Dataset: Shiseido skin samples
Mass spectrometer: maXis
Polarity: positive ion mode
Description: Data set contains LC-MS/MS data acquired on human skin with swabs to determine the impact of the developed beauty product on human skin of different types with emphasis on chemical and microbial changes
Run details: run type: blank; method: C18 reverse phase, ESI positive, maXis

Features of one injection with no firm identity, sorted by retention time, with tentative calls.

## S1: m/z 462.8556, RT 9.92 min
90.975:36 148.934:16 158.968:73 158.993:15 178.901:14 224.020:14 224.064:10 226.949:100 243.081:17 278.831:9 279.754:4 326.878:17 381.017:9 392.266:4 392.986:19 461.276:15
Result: Reads as inorganic or metal-containing ion.

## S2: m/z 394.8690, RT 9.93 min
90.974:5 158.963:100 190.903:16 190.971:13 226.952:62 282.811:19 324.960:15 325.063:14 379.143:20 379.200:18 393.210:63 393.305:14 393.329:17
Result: Reads as inorganic or metal-containing ion.

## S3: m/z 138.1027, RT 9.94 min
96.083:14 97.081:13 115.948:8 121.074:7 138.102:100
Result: C7H12N3+; most likely C7H11N3 as [M+H]+. No structure assigned.

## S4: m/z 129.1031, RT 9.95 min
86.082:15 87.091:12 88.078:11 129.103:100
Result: Ion formula C6H13N2O+; adduct and structure open. This scan alone may not settle the call.

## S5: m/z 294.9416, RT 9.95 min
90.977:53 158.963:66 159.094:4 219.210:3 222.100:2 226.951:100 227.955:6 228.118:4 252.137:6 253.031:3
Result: Reads as salt cluster ion (C4O4F6Na3+).

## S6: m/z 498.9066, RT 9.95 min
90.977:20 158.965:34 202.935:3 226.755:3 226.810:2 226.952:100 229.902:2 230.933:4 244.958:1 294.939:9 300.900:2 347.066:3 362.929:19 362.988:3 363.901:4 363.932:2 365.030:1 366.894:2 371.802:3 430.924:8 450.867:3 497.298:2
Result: Reads as inorganic or metal-containing ion.

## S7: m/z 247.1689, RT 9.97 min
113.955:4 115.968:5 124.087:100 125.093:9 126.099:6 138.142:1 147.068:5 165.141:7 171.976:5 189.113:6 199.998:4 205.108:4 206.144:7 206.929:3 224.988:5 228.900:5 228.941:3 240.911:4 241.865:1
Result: Best ion formula, uncertain: C12H19N6+. This scan alone may not settle the call.
Annotated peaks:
  189.113: C10H13N4+
  147.068: C7H7N4+
  124.087: C6H10N3+

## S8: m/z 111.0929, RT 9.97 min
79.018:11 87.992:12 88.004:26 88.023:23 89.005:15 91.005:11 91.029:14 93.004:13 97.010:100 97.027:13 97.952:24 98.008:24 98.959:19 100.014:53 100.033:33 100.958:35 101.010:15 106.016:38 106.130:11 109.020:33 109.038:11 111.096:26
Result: Best ion formula, uncertain: C6H11N2+. This scan alone may not settle the call. Some main peaks are unassigned, so the spectrum may be mixed.

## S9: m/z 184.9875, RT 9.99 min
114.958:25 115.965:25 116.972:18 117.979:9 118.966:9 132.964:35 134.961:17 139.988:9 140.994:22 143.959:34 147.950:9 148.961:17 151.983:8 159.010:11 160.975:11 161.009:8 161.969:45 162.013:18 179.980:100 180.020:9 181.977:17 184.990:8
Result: Reads as inorganic or metal-containing ion.

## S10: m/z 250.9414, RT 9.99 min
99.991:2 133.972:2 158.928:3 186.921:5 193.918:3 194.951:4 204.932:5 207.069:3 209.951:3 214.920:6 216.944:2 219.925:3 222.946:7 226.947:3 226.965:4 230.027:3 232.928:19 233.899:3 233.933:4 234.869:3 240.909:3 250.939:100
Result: Best ion formula, uncertain: C4H5NaO7PS+. This scan alone may not settle the call.
Annotated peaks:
  250.939: C4H5NaO7PS+ precursor
  232.928: C4H3NaO6PS+
  222.946: C3H5NaO6PS+
  204.932: C3H3NaO5PS+
  186.921: C3HNaO4PS+
  158.928: C2HNaO3PS+

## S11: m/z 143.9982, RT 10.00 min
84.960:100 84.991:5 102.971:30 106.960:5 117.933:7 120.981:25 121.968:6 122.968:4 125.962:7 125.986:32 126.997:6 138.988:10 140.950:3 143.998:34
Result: Reads as inorganic or metal-containing ion.

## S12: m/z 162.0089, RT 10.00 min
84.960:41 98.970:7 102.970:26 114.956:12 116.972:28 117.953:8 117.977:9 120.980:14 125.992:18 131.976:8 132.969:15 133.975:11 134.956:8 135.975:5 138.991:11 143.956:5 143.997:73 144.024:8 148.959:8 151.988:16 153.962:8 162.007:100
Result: Reads as inorganic or metal-containing ion. This scan alone may not settle the call.

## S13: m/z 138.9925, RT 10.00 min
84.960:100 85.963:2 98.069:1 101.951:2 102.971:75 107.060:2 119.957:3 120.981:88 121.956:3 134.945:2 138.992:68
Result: Reads as calcium adduct ion (CaCH7O5+).

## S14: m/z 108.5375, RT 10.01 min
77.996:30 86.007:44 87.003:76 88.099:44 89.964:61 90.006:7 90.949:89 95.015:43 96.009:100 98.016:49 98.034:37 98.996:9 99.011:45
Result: Reads as inorganic or metal-containing ion. This scan alone may not settle the call.

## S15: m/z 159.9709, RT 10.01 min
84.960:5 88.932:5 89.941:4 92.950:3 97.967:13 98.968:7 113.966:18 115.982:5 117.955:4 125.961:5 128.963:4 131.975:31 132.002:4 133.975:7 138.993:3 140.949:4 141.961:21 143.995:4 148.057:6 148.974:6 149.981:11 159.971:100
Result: Reads as inorganic or metal-containing ion. This scan alone may not settle the call.

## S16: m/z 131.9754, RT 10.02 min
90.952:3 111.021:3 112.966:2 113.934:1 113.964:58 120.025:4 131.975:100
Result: Reads as inorganic or metal-containing ion. This scan alone may not settle the call.

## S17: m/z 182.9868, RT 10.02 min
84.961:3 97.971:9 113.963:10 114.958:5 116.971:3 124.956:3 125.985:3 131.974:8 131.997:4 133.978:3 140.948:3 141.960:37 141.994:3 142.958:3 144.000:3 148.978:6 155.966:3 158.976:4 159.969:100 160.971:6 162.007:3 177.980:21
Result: Reads as inorganic or metal-containing ion.
